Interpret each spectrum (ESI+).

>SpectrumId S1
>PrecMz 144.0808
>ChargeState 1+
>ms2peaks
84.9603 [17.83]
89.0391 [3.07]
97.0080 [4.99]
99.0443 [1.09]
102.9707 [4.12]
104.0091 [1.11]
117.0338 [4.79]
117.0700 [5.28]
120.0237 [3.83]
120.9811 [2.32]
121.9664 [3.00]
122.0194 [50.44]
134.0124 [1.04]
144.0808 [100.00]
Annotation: Ion formula C10H10N+; adduct and structure open. This ion alone may not settle the call. RT 3.3 min.

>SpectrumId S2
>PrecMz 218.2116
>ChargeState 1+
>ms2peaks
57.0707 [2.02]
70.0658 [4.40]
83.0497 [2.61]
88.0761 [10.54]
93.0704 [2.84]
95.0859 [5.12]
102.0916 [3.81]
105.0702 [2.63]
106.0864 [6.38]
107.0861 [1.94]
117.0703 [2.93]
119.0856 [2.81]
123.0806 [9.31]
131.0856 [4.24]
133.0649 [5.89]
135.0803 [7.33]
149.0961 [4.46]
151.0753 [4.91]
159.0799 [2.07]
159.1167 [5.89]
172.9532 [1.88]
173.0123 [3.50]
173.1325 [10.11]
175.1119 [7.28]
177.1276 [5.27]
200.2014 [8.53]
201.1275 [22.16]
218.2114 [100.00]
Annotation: Ion formula C12H28NO2+; adduct and structure open. RT 3.4 min.

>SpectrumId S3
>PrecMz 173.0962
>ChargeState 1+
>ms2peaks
55.0186 [3.97] [C3H3O+ (loss of C9H10)]
67.0546 [5.59] [C5H7+ (loss of C7H6O)]
85.0088 [4.70]
91.0547 [11.15] [C7H7+ (loss of C5H6O)]
107.0496 [11.90] [C7H7O+ (loss of C5H6)]
117.0700 [15.12] [C9H9+ (loss of C3H4O)]
122.0194 [20.30]
129.0697 [5.31] [C10H9+ (loss of C2H4O)]
131.0493 [11.59] [C9H7O+ (loss of C3H6)]
131.0858 [27.56] [C10H11+ (loss of C2H2O)]
132.0038 [4.78]
143.0857 [4.69] [C11H11+ (loss of CH2O)]
145.0651 [23.73] [C10H9O+ (loss of C2H4)]
145.1013 [30.88] [C11H13+ (loss of CO)]
146.0600 [8.10]
149.9403 [16.16]
150.0146 [41.87]
155.0858 [12.98] [C12H11+ (loss of H2O)]
173.0959 [100.00] [C12H13O+ precursor]
Annotation: Ion formula C12H13O+; adduct and structure open. RT 3.3 min.

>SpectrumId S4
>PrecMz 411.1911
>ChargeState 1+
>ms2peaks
72.0814 [3.50]
89.1078 [3.09]
145.0283 [22.46] [C9H5O2+]
147.0439 [35.13] [C9H7O2+ coumaroyl acylium]
177.0545 [100.00] [C10H9O3+ feruloyl acylium]
178.0577 [4.68]
218.1174 [5.92] [C13H16NO2+ (*CCCCNC(=O)C=Cc1ccc(O)cc1)]
235.1439 [21.83] [C13H19N2O2+ (*NCCCCNC(=O)C=Cc1ccc(O)cc1)]
248.1285 [2.46]
265.1544 [16.72] [C14H21N2O3+ (loss of C9H6O2)]
411.1882 [2.40] [C23H27N2O5+ precursor]
Annotation: [M+H]+ of C23H26N2O5, probably COc1cc(C=CC(=O)NCCCCNC(=O)C=Cc2ccc(O)cc2)ccc1O. Likely class: Cinnamic acids and derivatives. RT 3.7 min.
Possible structures for C23H26N2O5 [M+H]+ (probability): COc1cc(C=CC(=O)NCCCCNC(=O)C=Cc2ccc(O)cc2)ccc1O, p=0.73; Coumaroyl feruloylputrescine, COc1cc(C=CC(=O)N(CCCCN)C(=O)C=Cc2ccc(O)cc2)ccc1O, p=0.04; not listed, p=0.23

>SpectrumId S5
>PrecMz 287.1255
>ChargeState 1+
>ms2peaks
147.0439 [11.10] [C9H7O2+ (loss of C6H13NaO2)]
167.0338 [100.00] [C8H7O4+ (loss of C7H13Na)]
168.0369 [5.57]
287.1252 [32.93] [C15H20NaO4+ precursor]
Annotation: C15H20NaO4+; most likely C15H20O4 as [M+Na]+. No structure assigned. RT 3.4 min.

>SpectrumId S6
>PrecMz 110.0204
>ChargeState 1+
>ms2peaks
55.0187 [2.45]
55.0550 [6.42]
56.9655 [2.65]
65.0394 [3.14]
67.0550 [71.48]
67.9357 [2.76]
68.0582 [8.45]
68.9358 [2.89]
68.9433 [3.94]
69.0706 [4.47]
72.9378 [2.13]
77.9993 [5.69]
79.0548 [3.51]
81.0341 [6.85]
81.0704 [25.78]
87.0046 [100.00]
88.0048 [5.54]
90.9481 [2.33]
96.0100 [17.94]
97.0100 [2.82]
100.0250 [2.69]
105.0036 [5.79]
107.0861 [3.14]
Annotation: Likely magnesium adduct ion: MgC2H4N3O+. This scan alone may not settle the call. RT 3.5 min.

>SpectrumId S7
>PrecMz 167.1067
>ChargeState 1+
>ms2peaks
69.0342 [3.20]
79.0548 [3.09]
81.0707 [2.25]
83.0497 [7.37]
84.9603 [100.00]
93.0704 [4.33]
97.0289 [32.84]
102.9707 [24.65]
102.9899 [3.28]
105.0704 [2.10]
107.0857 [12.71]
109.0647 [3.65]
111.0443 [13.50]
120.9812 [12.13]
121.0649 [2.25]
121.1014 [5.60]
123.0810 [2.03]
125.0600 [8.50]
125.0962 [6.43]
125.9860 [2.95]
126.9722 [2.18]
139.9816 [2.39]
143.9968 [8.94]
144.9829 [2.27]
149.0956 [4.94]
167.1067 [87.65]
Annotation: Ion formula C10H15O2+; adduct and structure open. RT 3.4 min.

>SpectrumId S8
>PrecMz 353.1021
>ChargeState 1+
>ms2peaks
75.0958 [5.88]
117.8731 [6.85]
178.0600 [6.34]
185.0607 [9.17] [C12H9O2+ (loss of C8H8O4)]
219.2057 [6.58]
221.0954 [11.09]
249.0909 [17.24] [C17H13O2+ (loss of C3H4O4)]
272.3119 [6.83]
277.0853 [12.85]
281.1169 [100.00] [C18H17O3+ (loss of C2O3)]
282.1213 [6.91]
294.0900 [13.81] [C18H14O4+•]
309.1116 [45.24] [C19H17O4+ (loss of CO2)]
310.1165 [8.27]
335.0928 [11.32] [C20H15O5+ (loss of H2O)]
353.1005 [19.46] [C20H17O6+ precursor]
Annotation: C20H17O6+; most likely C20H16O6 as [M+H]+. No structure assigned. RT 3.3 min.

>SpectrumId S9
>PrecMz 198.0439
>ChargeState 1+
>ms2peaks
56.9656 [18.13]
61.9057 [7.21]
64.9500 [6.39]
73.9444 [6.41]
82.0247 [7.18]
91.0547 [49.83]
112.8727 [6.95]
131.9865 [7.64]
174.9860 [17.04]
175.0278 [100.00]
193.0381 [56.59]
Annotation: Reads as metal adduct ion. RT 3.3 min.

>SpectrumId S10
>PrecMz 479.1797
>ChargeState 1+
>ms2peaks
50.0468 [1.58]
287.1364 [44.07] [C14H20N2NaO3+ (loss of C10H8O4)]
288.1394 [3.85]
313.1166 [3.76] [C15H18N2NaO4+ (loss of C9H10O3)]
479.1794 [100.00] [C24H28N2NaO7+ precursor]
Annotation: C24H28N2NaO7+; most likely C24H28N2O7 as [M+Na]+. No structure assigned. Likely class: Cinnamic acids and derivatives. RT 3.5 min.

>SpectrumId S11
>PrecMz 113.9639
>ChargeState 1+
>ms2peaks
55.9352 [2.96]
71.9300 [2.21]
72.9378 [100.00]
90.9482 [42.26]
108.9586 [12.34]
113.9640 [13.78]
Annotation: Likely iron adduct ion: FeC2H4NO+. RT 3.2 min.

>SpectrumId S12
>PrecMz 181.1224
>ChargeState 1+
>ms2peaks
56.9655 [32.42]
57.0343 [14.66] [C3H5O+ (loss of C8H12O)]
65.0393 [27.43] [C5H5+ (loss of C6H12O2)]
65.8884 [12.81]
67.0548 [28.06] [C5H7+ (loss of C6H10O2)]
79.0548 [24.75] [C6H7+ (loss of C5H10O2)]
81.0703 [17.90] [C6H9+ (loss of C5H8O2)]
83.0496 [62.84] [C5H7O+ (loss of C6H10O)]
85.0284 [20.65] [C4H5O2+ (loss of C7H12)]
91.0547 [22.10] [C7H7+ (loss of C4H10O2)]
93.0703 [47.03] [C7H9+ (loss of C4H8O2)]
95.0501 [19.80] [C6H7O+ (loss of C5H10O)]
107.0857 [23.24] [C8H11+ (loss of C3H6O2)]
111.0444 [18.75] [C6H7O2+ (loss of C5H10)]
111.0807 [53.88] [C7H11O+ (loss of C4H6O)]
116.9724 [37.80]
121.0650 [35.97] [C8H9O+ (loss of C3H8O)]
121.1014 [44.12] [C9H13+ (loss of C2H4O2)]
122.8502 [13.94]
125.0594 [18.58] [C7H9O2+ (loss of C4H8)]
135.1167 [15.11] [C10H15+ (loss of CH2O2)]
140.0681 [76.71]
149.0594 [21.85]
163.0384 [28.84]
163.1116 [65.83] [C11H15O+ (loss of H2O)]
171.0646 [40.71]
176.9811 [32.22]
181.1226 [100.00] [C11H17O2+ precursor]
Annotation: C11H17O2+; most likely C11H16O2 as [M+H]+. No structure assigned. RT 3.5 min.
Possible structures for C11H16O2 [M+H]+ (probability): Dihydroactinidiolide, CC1(C)CCCC2(C)OC(=O)C=C12, p=0.36; 2-(3-methylbut-2-enyl)cyclohexane-1,3-dione, CC(C)=CCC1C(=O)CCCC1=O, p=0.05; CC(C)C1CC(=O)C2=C1CCCO2, p=0.05; not listed, p=0.54

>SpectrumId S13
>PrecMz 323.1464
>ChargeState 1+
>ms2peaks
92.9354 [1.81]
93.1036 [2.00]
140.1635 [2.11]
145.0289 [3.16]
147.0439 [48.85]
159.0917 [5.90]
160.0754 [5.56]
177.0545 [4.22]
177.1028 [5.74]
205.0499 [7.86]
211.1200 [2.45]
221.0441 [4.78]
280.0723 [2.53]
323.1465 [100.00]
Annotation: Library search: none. Tentative formulas, best first: C13H19N6O4+ (73% of fragment height). Fragments with one fitting formula: 159.0917 C10H11N2+. RT 3.6 min.

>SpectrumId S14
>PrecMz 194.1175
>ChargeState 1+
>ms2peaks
56.9653 [2.20]
58.0658 [13.22] [C3H8N+ (loss of C8H8O2)]
102.9606 [2.01]
105.0701 [3.73] [C8H9+ (loss of C3H7NO2)]
107.0493 [3.93] [C7H7O+ (loss of C4H9NO)]
111.9686 [2.39]
133.0649 [4.11] [C9H9O+ (loss of C2H7NO)]
135.0441 [51.27] [C8H7O2+ (loss of C3H9N)]
135.1169 [2.91] [C10H15+ (loss of CHNO2)]
145.0283 [10.97]
161.0599 [8.04]
162.0625 [3.66]
177.0541 [15.23]
194.1174 [100.00] [C11H16NO2+ precursor]
Annotation: Best ion formula, uncertain: C11H16NO2+. RT 3.6 min.
Possible structures for C11H16NO2 [M]+ (probability): (4-carboxyphenyl)methyl-trimethylazanium, C[N+](C)(C)Cc1ccc(C(=O)O)cc1, p=0.16; not listed, p=0.84

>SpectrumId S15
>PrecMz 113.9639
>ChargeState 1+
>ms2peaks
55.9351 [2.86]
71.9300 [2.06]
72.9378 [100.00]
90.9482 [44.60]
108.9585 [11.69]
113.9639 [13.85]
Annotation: Likely iron adduct ion: FeC2H4NO+. RT 3.7 min.

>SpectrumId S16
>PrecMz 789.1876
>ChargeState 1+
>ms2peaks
97.0289 [21.19] [C5H5O2+]
151.0390 [16.36] [C8H7O3+]
247.0599 [2.54]
265.0705 [2.63]
315.0511 [2.83]
331.0812 [100.00] [C17H15O7+]
332.0847 [8.97]
507.1153 [2.55]
Annotation: Best ion formula, uncertain: C36H37O20+. RT 3.5 min.

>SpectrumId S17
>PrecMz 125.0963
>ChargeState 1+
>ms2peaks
55.0187 [13.35] [C3H3O+ (loss of C5H10)]
55.0550 [79.39] [C4H7+ (loss of C4H6O)]
55.9353 [3.35]
56.9656 [10.10]
57.0343 [3.89] [C3H5O+ (loss of C5H8)]
67.0550 [15.76] [C5H7+ (loss of C3H6O)]
69.0342 [6.02] [C4H5O+ (loss of C4H8)]
69.0706 [22.74] [C5H9+ (loss of C3H4O)]
79.0548 [20.86] [C6H7+ (loss of C2H6O)]
81.0705 [40.50] [C6H9+ (loss of C2H4O)]
83.0498 [9.17] [C5H7O+ (loss of C3H6)]
83.0861 [9.06] [C6H11+ (loss of C2H2O)]
84.9603 [69.19]
91.0548 [2.06]
95.0860 [2.23]
97.1016 [42.70] [C7H13+ (loss of CO)]
102.9706 [16.42]
107.0859 [21.03] [C8H11+ (loss of H2O)]
109.0650 [1.86]
111.0444 [2.64]
120.9810 [10.10]
125.0963 [100.00] [C8H13O+ precursor]
Annotation: C8H13O+; most likely C8H12O as [M+H]+. No structure assigned. RT 3.2 min.

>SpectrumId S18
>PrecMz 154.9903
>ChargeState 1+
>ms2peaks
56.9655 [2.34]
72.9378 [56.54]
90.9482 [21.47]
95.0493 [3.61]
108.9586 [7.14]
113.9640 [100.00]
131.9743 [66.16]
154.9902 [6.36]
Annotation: Reads as inorganic or metal-containing ion. RT 3.3 min.

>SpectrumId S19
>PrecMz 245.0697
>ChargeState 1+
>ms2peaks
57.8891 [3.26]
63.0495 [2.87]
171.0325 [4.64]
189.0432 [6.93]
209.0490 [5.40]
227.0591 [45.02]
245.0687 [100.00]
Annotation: Reads as metal adduct ion. RT 3.2 min.

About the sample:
Acquired on: Q Exactive
Study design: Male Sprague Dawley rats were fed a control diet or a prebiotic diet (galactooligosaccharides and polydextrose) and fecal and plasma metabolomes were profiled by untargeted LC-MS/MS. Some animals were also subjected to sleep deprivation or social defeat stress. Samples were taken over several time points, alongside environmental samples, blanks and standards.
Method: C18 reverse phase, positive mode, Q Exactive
Run type: blank
Dataset: ONR Primary - Stool and Plasma
Repository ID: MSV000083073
